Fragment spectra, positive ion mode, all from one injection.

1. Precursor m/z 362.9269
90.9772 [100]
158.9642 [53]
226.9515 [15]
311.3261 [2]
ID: Reads as salt cluster ion (C5H5O10Na6+). Estimated probability 0.94. Observed at 2.7 min.

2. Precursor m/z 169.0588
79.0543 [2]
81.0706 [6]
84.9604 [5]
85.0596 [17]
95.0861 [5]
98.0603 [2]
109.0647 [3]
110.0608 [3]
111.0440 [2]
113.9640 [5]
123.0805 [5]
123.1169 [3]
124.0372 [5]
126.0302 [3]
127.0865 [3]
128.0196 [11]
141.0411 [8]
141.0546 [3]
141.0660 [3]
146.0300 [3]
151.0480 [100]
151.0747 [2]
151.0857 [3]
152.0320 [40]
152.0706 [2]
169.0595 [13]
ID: Likely formula C5H10N2O3 ([M+Na]+, ion C5H10N2NaO3+). A better scan would help confirm this. Estimated probability 0.92. Observed at 0.3 min.
Peak formulas, by exact mass: m/z 169.0595 C5H10N2NaO3+ (precursor); m/z 152.0320 C5H7NNaO3+ (NH3 lost); m/z 151.0480 C5H8N2NaO2+ (H2O lost); m/z 124.0372 C4H7NNaO2+ (CH3NO lost)
Candidates for C5H10N2O3 [M+Na]+, with the chance of each: Glutamine, NC(=O)CCC(N)C(=O)O: 21%; Isoglutamine, NC(=O)C(N)CCC(=O)O: 4%; none of these: 75%

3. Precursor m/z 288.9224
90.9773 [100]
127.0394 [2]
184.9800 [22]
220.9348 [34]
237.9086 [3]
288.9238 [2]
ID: Likely inorganic or metal-containing ion. Estimated probability 0.80. Observed at 0.5 min.

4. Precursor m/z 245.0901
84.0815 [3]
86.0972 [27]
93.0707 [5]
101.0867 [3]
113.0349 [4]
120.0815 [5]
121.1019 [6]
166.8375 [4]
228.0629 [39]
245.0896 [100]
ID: Best ion formula, uncertain: C11H14N2NaO3+. Estimated probability 0.70. Observed at 2.7 min.
Peak formulas, by exact mass: m/z 245.0896 C11H14N2NaO3+ (precursor); m/z 121.1019 C9H13+; m/z 120.0815 C8H10N+; m/z 113.0349 C4H5N2O2+; m/z 93.0707 C7H9+; m/z 86.0972 C5H12N+; m/z 84.0815 C5H10N+

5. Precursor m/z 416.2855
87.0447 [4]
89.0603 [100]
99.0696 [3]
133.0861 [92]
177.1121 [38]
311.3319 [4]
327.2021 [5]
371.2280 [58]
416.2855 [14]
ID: Likely formula C18H38O9 ([M+NH4]+, ion C18H42NO9+). Estimated probability 0.83. Observed at 3.3 min.
Peak formulas, by exact mass: m/z 416.2855 C18H42NO9+ (precursor); m/z 371.2280 C16H35O9+ (C2H7N lost); m/z 327.2021 C14H31O8+ (C4H11NO lost); m/z 177.1121 C8H17O4+; m/z 133.0861 C6H13O3+; m/z 89.0603 C4H9O2+
Candidates for C18H38O9 [M+NH4]+, with the chance of each: 3,6,9,12,15,18,21,24-octaoxahexacosan-1-ol, CCOCCOCCOCCOCCOCCOCCOCCOCCO: 40%; none of these: 60%

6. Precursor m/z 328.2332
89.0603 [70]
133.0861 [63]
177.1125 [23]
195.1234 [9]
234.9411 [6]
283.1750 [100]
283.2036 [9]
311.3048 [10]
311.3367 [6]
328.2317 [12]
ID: [M+NH4]+ of C14H30O7; best candidate, uncertain: CCOCCOCCOCCOCCOCCOCCO. Likely class: Organooxygen compounds. Estimated probability 0.62. Observed at 2.8 min.
Peak formulas, by exact mass: m/z 328.2317 C14H34NO7+ (precursor); m/z 283.1750 C12H27O7+ (C2H7N lost); m/z 195.1234 C8H19O5+; m/z 177.1125 C8H17O4+; m/z 133.0861 C6H13O3+; m/z 89.0603 C4H9O2+
Candidates for C14H30O7 [M+NH4]+, with the chance of each: CCOCCOCCOCCOCCOCCOCCO: 62%; none of these: 38%

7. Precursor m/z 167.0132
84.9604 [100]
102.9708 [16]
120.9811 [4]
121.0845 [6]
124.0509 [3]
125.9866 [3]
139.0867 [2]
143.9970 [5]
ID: Likely inorganic or metal-containing ion. Estimated probability 0.80. Observed at 0.4 min.

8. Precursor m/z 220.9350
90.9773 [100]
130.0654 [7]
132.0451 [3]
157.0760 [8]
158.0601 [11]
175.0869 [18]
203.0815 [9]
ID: No annotation. Observed at 0.6 min.

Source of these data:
Organism: Mus musculus
Acquired on: Q Exactive
Study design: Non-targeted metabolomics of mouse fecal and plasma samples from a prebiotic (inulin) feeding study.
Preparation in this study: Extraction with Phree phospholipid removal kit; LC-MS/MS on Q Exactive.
Sample metadata: treatment: inulin prebiotic; material: plasma; extract: Phree phospholipid removal kit
Title: Plasma and Fecal Samples
